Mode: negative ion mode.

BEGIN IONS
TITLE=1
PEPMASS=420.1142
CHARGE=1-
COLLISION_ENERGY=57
53.052 15
73.652 15
78.918 100 Br-
185.283 18
340.191 21
END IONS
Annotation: Best ion formula, uncertain: C17H23BrN7O-. A better scan would help confirm this. RT = 1.2 min

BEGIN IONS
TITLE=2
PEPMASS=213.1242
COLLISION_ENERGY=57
74.023 10 C2H4NO2-
169.134 18 C9H17N2O- loss of CO2
183.169 9
213.124 100 C10H17N2O3- precursor
END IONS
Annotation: C10H17N2O3-; most likely C10H18N2O3 as [M-H]-. No structure assigned. Likely class: Carboxylic acids and derivatives. RT = 1.2 min.
Chance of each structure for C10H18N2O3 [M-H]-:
Dethiobiotin, CC1NC(=O)NC1CCCCCC(=O)O (9%)
CN1CCC(CC(=O)NCC(=O)O)CC1 (in silico) (7%)
none of these (84%)

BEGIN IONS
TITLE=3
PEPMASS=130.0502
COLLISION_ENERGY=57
50.537 11
88.040 100 C3H6NO2- loss of C2H2O
104.182 10
118.467 13
126.280 14
END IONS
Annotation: Ion formula C5H8NO3-; adduct and structure open. A better scan would help confirm this. The spectrum may be mixed. RT = 1.2 min.
Chance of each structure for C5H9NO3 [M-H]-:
N-acetylalanine, CC(=O)NC(C)C(=O)O (20%)
N-Acetyl-beta-alanine, CC(=O)NCCC(=O)O (7%)
none of these (73%)

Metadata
Acquired on: Thermo Q Exactive HF hybrid Orbitrap
Medium: Brain Heart Infusion
Dose: 20 µM
Material: bacterial growth medium
Treatment: Carbinoxaminemaleate
Run type: medium control
Run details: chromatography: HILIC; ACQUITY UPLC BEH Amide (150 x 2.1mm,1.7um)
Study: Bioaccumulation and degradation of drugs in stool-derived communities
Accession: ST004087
